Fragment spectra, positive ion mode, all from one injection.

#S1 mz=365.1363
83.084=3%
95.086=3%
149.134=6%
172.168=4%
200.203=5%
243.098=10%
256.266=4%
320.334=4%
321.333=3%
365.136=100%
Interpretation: Ion formula probably C20H22NaO5+. This scan alone may not settle the call. Confidence 0.81. tR 587 s.

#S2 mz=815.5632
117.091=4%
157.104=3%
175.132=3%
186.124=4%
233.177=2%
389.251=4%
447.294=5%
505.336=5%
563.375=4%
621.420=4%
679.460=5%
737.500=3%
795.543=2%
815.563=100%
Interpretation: Ion formula probably C46H81NaO8P+. Another ion of the same compound would help confirm this. Confidence 0.68. tR 589 s.

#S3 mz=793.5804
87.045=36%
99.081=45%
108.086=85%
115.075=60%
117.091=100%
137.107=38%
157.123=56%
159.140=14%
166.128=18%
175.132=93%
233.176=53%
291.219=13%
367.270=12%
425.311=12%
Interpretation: Ion formula probably C46H82O8P+. Another ion of the same compound would help confirm this. Confidence 0.68. tR 593 s.

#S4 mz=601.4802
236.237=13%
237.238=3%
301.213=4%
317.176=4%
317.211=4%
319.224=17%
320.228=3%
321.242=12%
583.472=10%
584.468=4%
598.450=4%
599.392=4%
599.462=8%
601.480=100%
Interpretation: Neutral losses: H2O to 583.472. Ion formula probably C36H66NaO5+. This scan alone may not settle the call. tR 597 s.

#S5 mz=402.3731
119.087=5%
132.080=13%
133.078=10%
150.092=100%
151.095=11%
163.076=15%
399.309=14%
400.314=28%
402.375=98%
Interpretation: Ion formula probably C25H49NNaO+. Another ion of the same compound would help confirm this. tR 601 s.

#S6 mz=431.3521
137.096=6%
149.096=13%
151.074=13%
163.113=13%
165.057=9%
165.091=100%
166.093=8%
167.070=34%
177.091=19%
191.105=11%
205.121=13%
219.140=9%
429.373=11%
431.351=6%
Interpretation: Ion formula probably C28H47O3+. This scan alone may not settle the call. Confidence 0.70. tR 611 s.
Chance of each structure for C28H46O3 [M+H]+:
  0.07 CC1=C(C)C2=C(CCC(C)(CCCC(C)CCCC(C)CCCC(C)C)O2)C(=O)C1=O
  0.04 CC(=CCC1=C(O)C(C)=C(C)C(=O)C1=O)CCCC(C)CCCC(C)CCCC(C)C
  0.03 Cc1c(O)cc2c(c1C)OC(C)(CCCC(C)CCCC(C)CCCC(C)C)CC2=O
  0.86 not listed

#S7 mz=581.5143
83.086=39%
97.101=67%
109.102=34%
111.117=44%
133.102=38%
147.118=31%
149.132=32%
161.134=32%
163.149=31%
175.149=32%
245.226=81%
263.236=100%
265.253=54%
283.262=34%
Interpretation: Ion C36H69O5+, likely [M+H]+ of C36H68O5; structure open. Confidence 0.71. tR 611 s.
Chance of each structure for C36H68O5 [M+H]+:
  0.16 12-(12-hydroxyoctadecanoyloxy)octadec-9-enoic acid, CCCCCCC(O)CCCCCCCCCCC(=O)OC(CC=CCCCCCCCC(=O)O)CCCCCC
  0.07 [(Z,12R)-12-hydroxyoctadec-9-enoyl] 12-hydroxyoctadecanoate, CCCCCCC(O)CC=CCCCCCCCC(=O)OC(=O)CCCCCCCCCCC(O)CCCCCC
  0.77 not listed

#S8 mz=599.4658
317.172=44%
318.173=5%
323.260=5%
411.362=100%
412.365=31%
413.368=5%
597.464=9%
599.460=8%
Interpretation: Ion formula probably C36H64NaO5+. This scan alone may not settle the call. Confidence 0.72. tR 612 s.

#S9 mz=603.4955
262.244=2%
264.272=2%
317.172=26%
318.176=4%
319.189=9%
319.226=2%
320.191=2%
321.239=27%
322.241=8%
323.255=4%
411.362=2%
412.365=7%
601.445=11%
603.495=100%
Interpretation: Fragments: 323.255 C18H36NaO3+, 321.239 C18H34NaO3+. Ion formula probably C36H68NaO5+. Confidence 0.66. tR 614 s.
Chance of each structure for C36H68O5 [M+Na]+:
  0.09 [(Z,12R)-12-hydroxyoctadec-9-enoyl] 12-hydroxyoctadecanoate, CCCCCCC(O)CC=CCCCCCCCC(=O)OC(=O)CCCCCCCCCCC(O)CCCCCC
  0.08 10-[(E)-17-carboxyheptadec-6-en-9-yl]oxyoctadecanoic acid, CCCCCC=CCC(CCCCCCCCC(=O)O)OC(CCCCCCCC)CCCCCCCCC(=O)O
  0.07 12-(12-hydroxyoctadecanoyloxy)octadec-9-enoic acid, CCCCCCC(O)CCCCCCCCCCC(=O)OC(CC=CCCCCCCCC(=O)O)CCCCCC
  0.76 not listed

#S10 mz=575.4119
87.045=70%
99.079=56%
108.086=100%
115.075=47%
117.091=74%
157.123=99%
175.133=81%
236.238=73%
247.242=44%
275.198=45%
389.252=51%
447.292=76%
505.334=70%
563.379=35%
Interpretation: By mass alone: 87.045 C4H7O2+. tR 614 s.

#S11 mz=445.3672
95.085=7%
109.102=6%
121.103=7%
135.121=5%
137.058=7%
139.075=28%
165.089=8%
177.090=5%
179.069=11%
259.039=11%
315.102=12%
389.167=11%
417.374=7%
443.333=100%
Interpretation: By mass alone: 121.103 C9H13+, 109.102 C8H13+. tR 616 s.

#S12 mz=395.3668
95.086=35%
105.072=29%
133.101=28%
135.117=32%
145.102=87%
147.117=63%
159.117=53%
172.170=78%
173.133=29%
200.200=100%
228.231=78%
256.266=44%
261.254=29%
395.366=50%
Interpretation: Ion formula probably C29H47+. This scan alone may not settle the call. Confidence 0.75. tR 619 s.

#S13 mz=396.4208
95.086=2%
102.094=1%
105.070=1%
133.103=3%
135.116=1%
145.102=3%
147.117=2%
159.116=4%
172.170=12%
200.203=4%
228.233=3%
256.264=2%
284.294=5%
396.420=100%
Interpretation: Fragment formulas: 284.294 C18H38NO+, 228.233 C14H30NO+, 200.203 C12H26NO+, 172.170 C10H22NO+. Ion formula probably C26H54NO+. Confidence 0.76. tR 620 s.

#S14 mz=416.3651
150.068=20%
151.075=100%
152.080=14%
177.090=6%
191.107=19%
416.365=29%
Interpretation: Ranked ion formulas (unconfirmed): C26H46N3O+ 0.44. tR 622 s.

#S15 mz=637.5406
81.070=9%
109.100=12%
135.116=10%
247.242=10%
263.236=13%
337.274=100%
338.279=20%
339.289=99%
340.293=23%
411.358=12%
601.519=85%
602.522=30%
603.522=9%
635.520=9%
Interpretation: Neutral losses: 2 H2O to 601.519. Ion formula probably C39H73O6+. tR 627 s.

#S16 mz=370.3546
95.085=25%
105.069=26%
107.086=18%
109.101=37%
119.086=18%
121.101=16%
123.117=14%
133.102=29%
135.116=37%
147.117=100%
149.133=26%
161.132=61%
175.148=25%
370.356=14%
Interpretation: Ion C27H45+, likely [M+H-2H2O]+ of C27H48O2; structure open. Likely class: Steroids and steroid derivatives. What was isolated is the M+1 isotope of that ion. Confidence 0.74. tR 628 s.

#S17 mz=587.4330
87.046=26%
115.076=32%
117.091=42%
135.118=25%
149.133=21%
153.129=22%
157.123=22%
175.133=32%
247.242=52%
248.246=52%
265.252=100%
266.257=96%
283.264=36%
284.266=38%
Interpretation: By mass alone: 87.046 C4H7O2+. tR 630 s.

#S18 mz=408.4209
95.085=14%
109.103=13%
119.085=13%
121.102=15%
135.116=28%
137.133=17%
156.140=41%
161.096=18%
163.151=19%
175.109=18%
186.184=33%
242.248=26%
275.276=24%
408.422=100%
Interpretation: Ion C27H54NO+, likely [M+H]+ of C27H53NO; structure open. This scan alone may not settle the call. Confidence 0.73. tR 635 s.
Chance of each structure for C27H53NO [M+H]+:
  0.28 N-pentyldocos-11-enamide, CCCCCCCCCCC=CCCCCCCCCCC(=O)NCCCCC
  0.72 not listed

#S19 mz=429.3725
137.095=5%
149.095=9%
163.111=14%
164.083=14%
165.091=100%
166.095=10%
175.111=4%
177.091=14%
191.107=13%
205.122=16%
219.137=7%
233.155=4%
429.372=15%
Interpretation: Ion C29H49O2+, likely [M+H]+ of C29H48O2; structure open. Likely class: Prenol lipids. Confidence 0.74. tR 636 s.
Chance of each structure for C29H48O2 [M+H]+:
  0.30 C=C(C)CCCC(C)CCCC(C)CCCC1(C)CCc2c(C)c(O)c(C)c(C)c2O1
  0.03 C=C(C)C(CCC(C)CCCC(C)C)CCC1(C)CCc2c(C)c(O)c(C)c(C)c2O1
  0.67 not listed

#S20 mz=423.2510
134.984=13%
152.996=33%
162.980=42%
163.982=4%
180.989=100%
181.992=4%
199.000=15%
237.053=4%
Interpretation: Tentatively dibutyl 2-dibutoxyphosphorylbutanedioate, CCCCOC(=O)CC(C(=O)OCCCC)P(=O)(OCCCC)OCCCC (C20H39O7P, [M+H]+). Likely class: Organic phosphonic acids and derivatives. Confidence 0.64. tR 636 s.
Chance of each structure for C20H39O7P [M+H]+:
  0.64 dibutyl 2-dibutoxyphosphorylbutanedioate, CCCCOC(=O)CC(C(=O)OCCCC)P(=O)(OCCCC)OCCCC
  0.36 not listed

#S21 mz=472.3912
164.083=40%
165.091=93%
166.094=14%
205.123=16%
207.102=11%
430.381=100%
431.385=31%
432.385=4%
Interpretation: Neutral losses: C2H2O to 430.381. Ranked ion formulas (unconfirmed): C29H50N3O2+ 0.25. tR 657 s.

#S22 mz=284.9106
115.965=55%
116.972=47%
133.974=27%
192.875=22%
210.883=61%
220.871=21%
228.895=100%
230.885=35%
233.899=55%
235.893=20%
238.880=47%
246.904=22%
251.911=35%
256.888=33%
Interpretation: Likely inorganic or metal-containing ion. Confidence 0.80. tR 687 s.

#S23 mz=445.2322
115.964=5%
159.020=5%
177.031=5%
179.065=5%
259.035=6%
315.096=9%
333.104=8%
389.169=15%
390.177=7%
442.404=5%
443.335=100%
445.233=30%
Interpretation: Neutral losses: C4H8 to 389.169. Ion formula probably C20H39NaO7P+. Much of the strong signal is not assigned to this ion. tR 707 s.

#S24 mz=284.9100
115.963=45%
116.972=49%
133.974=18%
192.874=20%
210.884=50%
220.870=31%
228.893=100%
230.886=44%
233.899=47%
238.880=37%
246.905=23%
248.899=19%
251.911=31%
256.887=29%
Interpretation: Likely inorganic or metal-containing ion. Confidence 0.80. tR 725 s.

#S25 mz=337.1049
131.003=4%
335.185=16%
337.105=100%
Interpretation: Ion formula probably C18H18NaO5+. This scan alone may not settle the call. tR 726 s.

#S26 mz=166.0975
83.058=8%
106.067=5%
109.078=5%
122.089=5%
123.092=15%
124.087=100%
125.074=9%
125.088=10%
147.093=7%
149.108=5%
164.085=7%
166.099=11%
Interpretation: Neutral losses: C2H2O to 124.087, HNCO to 123.092. Ion C8H12N3O+, likely [M+H]+ of C8H11N3O; structure open. This scan alone may not settle the call. Confidence 0.89. tR 726 s.

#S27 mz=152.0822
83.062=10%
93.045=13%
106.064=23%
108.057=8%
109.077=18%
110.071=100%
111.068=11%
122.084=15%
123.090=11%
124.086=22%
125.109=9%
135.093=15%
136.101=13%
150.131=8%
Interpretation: Neutral losses: CO to 124.086, C2H2O to 110.071, HNCO to 109.077. Ion C7H10N3O+, likely [M+H]+ of C7H9N3O; structure open. Confidence 0.88. tR 728 s.
Chance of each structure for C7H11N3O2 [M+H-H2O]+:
  0.17 1-Methyl-L-histidine, Cn1cnc(CC(N)C(=O)O)c1
  0.83 not listed

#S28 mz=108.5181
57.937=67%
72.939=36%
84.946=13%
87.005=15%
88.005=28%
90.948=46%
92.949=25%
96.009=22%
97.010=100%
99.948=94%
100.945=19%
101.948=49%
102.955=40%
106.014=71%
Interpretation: Likely inorganic or metal-containing ion. This scan alone may not settle the call. Confidence 0.78. tR 734 s.

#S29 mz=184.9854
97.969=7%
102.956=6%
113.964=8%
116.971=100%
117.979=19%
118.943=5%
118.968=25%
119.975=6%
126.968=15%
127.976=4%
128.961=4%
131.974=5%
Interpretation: Likely inorganic or metal-containing ion. Confidence 0.80. tR 734 s.

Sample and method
Species: Homo sapiens
Acquired on: maXis
Preparation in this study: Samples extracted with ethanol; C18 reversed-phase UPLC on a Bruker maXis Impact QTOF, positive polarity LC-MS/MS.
Method: C18 RP-UPLC maXis Impact positive mode
Material: feces
Clinical group: healthy late preterm infant
Repository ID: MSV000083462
